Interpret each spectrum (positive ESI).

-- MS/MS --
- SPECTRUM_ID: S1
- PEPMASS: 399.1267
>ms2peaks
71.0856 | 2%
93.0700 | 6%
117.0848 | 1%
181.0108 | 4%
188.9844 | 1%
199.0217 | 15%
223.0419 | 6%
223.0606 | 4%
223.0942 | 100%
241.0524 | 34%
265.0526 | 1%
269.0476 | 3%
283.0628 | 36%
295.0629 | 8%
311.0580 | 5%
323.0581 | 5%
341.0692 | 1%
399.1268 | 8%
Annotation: Tentative composition C16H24NaO10+. This scan alone may not settle the call. Collision energy 30.
Fragment ions: 399.1268 C16H24NaO10+ (precursor); 223.0942 C10H16NaO4+; 223.0606 C11H11O5+; 223.0419 C5H12NaO8+; 199.0217 C6H8NaO6+; 93.0700 C7H9+

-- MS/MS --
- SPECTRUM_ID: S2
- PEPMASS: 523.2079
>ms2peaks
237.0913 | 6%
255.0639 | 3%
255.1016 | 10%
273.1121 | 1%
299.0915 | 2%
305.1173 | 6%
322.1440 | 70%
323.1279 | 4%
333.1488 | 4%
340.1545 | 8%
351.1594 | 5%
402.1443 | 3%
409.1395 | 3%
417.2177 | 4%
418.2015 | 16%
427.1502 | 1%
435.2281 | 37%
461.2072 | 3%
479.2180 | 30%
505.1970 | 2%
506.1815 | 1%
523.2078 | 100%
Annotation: Mass differences fit CO2 to 479.2180. Formula candidates: C28H31N2O8+, score 0.76; C20H35N4O10S+, score 0.22. The first would be C28H30N2O8 as [M+H]+. Under C28H31N2O8+: assigned ions: 479.2180 C27H31N2O6+, 461.2072 C27H29N2O5+, 435.2281 C26H31N2O4+, 418.2015 C26H28NO4+, 417.2177 C26H29N2O3+, 409.1395 C22H21N2O6+, 351.1594 C22H23O4+, 340.1545 C20H22NO4+, 333.1488 C22H21O3+, 323.1279 C20H19O4+, 322.1440 C20H20NO3+, 305.1173 C20H17O3+, 255.1016 C16H15O3+, 237.0913 C16H13O2+. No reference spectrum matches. Collision energy 20.

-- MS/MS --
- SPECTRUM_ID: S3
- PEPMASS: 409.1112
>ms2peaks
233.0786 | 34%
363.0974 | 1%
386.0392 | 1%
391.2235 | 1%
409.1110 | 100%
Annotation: Tentative composition C17H22NaO10+. Collision energy 10.
Fragment ions: 409.1110 C17H22NaO10+ (precursor); 233.0786 C11H14NaO4+

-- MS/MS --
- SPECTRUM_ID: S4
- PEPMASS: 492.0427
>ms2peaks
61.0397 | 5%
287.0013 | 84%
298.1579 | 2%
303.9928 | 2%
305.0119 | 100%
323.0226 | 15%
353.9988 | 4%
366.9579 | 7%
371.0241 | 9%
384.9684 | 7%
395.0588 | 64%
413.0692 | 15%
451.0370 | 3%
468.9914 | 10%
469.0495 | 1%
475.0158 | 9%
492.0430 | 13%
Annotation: Formula candidates: C15H19NNaO14S+, score 0.12. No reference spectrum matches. Collision energy 10.

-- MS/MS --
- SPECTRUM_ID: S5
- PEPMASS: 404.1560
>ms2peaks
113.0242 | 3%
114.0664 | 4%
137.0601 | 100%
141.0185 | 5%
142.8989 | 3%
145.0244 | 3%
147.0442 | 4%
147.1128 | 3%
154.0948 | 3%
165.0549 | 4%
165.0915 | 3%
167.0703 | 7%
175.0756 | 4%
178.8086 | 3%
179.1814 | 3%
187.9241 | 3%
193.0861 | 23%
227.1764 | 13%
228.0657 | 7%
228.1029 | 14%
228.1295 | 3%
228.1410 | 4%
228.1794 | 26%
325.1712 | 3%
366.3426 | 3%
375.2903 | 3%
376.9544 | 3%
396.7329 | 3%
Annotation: Likely formula C17H22O10 ([M+NH4]+, ion C17H26NO10+). This scan alone may not settle the call. Collision energy 30.
Fragment ions: 228.1029 C14H14NO2+; 193.0861 C11H13O3+; 175.0756 C11H11O2+; 167.0703 C9H11O3+; 165.0549 C9H9O3+; 141.0185 C6H5O4+; 137.0601 C8H9O2+

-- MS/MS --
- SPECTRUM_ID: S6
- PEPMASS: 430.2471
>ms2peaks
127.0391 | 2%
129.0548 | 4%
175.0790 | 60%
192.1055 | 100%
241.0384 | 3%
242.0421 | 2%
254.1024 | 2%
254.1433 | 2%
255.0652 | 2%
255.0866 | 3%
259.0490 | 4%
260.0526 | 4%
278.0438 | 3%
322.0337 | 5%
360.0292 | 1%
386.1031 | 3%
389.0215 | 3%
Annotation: Formula candidates: C18H40NO8S+, score 0.09. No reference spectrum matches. Collision energy 20.

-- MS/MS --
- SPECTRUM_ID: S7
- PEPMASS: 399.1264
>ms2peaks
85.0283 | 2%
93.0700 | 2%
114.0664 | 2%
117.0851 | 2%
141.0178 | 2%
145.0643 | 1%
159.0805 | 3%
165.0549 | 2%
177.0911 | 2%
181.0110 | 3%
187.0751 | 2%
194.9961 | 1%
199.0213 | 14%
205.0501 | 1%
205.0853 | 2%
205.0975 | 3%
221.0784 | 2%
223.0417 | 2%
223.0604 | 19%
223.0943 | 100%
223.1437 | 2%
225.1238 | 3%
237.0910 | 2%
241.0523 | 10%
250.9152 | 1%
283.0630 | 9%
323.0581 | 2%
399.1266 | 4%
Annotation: Likely formula C16H24O10 ([M+Na]+, ion C16H24NaO10+). Collision energy 30.
Fragment ions: 399.1266 C16H24NaO10+ (precursor); 223.0943 C10H16NaO4+; 223.0604 C11H11O5+; 199.0213 C6H8NaO6+

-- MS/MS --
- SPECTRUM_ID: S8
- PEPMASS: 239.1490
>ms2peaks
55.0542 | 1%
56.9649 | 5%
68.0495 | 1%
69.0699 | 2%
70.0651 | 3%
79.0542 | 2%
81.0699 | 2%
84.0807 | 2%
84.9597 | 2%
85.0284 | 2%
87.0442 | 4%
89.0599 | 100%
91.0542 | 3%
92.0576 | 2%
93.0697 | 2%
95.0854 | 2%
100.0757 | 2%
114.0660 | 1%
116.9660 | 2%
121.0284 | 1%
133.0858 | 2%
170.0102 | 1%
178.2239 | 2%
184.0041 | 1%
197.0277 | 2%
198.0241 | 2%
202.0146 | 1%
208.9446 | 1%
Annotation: [M+H]+ of C10H22O6; a weak lead is pentaethylene glycol, OCCOCCOCCOCCOCCO or something close to it. Collision energy 40.
Possible structures for C10H22O6 [M+H]+ (probability): pentaethylene glycol, OCCOCCOCCOCCOCCO (0.43); none of these (0.57)
Fragment ions: 89.0599 C4H9O2+; 87.0442 C4H7O2+

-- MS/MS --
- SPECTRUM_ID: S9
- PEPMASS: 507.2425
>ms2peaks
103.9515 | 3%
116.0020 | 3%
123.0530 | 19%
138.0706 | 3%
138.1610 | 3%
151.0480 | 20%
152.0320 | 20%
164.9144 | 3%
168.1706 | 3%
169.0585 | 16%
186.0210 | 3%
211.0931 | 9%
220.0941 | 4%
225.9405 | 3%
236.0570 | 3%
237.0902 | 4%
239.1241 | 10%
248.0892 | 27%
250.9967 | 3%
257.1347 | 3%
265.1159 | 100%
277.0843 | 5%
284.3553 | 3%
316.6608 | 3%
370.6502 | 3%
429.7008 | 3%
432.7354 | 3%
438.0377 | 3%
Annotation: Tentative composition C22H36N4NaO8+. This scan alone may not settle the call. Collision energy 50.
Fragment ions: 265.1159 C11H18N2NaO4+; 248.0892 C11H15NNaO4+; 239.1241 C8H19N2O6+; 211.0931 C6H15N2O6+; 169.0585 C5H10N2NaO3+; 152.0320 C5H7NNaO3+; 151.0480 C5H8N2NaO2+; 123.0530 C4H8N2NaO+

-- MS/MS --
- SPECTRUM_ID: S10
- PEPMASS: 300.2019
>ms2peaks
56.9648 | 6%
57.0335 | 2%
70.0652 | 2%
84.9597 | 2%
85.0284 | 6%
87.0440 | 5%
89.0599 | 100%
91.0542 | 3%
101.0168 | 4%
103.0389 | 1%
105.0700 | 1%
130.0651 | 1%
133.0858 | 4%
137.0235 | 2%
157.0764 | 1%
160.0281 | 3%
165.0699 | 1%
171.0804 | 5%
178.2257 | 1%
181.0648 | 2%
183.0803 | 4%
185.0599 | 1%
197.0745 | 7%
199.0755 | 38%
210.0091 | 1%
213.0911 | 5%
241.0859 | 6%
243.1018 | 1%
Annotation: [M+NH4]+ of C12H26O7; best candidate, uncertain: Hexaethylene glycol, OCCOCCOCCOCCOCCOCCO. Collision energy 50.
Possible structures for C12H26O7 [M+NH4]+ (probability): Hexaethylene glycol, OCCOCCOCCOCCOCCOCCO (0.56); none of these (0.44)
Fragment ions: 133.0858 C6H13O3+; 89.0599 C4H9O2+; 87.0440 C4H7O2+; 85.0284 C4H5O2+

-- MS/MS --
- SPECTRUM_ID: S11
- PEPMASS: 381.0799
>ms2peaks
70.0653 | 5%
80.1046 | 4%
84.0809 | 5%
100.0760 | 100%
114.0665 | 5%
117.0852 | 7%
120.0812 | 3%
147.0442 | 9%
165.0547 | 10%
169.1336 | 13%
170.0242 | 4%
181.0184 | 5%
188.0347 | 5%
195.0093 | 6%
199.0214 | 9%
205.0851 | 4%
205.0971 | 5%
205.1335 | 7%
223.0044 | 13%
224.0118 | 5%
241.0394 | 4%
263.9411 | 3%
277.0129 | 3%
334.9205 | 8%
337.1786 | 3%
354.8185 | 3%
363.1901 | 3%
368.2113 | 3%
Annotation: Tentative composition C15H18NaO10+. This scan alone may not settle the call. Some main peaks are unassigned, so the spectrum may be mixed. Collision energy 40.

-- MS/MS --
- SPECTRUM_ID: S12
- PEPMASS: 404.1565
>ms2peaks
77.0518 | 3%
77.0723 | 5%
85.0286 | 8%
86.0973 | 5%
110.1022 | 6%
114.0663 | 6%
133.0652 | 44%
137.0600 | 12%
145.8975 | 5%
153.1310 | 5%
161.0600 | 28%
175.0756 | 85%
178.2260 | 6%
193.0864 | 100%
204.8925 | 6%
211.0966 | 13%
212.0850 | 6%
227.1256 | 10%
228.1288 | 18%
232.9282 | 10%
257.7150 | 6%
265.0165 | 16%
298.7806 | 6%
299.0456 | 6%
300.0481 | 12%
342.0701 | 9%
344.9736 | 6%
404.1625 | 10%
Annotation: Likely formula C17H22O10 ([M+NH4]+, ion C17H26NO10+). This scan alone may not settle the call. Collision energy 30.
Fragment ions: 300.0481 C12H12O9+•; 211.0966 C11H15O4+; 193.0864 C11H13O3+; 175.0756 C11H11O2+; 161.0600 C10H9O2+; 137.0600 C8H9O2+; 133.0652 C9H9O+; 85.0286 C4H5O2+

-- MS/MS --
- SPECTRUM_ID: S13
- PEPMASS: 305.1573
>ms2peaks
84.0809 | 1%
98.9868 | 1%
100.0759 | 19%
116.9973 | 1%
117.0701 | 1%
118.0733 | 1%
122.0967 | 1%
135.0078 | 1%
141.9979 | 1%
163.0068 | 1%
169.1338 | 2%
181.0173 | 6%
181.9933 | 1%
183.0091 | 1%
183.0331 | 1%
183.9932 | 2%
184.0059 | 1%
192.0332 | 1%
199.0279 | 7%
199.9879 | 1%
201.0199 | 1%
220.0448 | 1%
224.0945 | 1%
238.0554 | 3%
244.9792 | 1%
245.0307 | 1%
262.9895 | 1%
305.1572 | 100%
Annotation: Ion formula C12H26NaO7+; adduct and structure open. This ion alone may not settle the call. Collision energy 40.

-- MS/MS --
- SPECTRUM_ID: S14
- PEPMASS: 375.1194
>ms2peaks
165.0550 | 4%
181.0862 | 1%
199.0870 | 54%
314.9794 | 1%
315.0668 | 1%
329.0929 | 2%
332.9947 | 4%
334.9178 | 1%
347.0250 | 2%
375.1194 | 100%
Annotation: [M+H]+ of C18H18N2O7; a weak lead is Cc1nccc2c1[nH]c1cc(OC3OC(C(=O)O)C(O)C(O)C3O)ccc12 or something close to it. Collision energy 15.
Possible structures for C18H18N2O7 [M+H]+ (probability): Cc1nccc2c1[nH]c1cc(OC3OC(C(=O)O)C(O)C(O)C3O)ccc12 (0.43); none of these (0.57)
Fragment ions: 375.1194 C18H19N2O7+ (precursor); 199.0870 C12H11N2O+; 165.0550 C9H9O3+

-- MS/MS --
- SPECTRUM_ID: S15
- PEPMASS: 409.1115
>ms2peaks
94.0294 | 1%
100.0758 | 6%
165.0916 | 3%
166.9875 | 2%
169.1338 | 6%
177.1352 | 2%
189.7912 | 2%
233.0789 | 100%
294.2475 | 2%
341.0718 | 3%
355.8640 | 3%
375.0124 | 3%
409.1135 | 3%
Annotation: Tentative composition C17H22NaO10+. This scan alone may not settle the call. Collision energy 30.
Fragment ions: 409.1135 C17H22NaO10+ (precursor); 233.0789 C11H14NaO4+

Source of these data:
Source given for the study: Homo sapiens
Title: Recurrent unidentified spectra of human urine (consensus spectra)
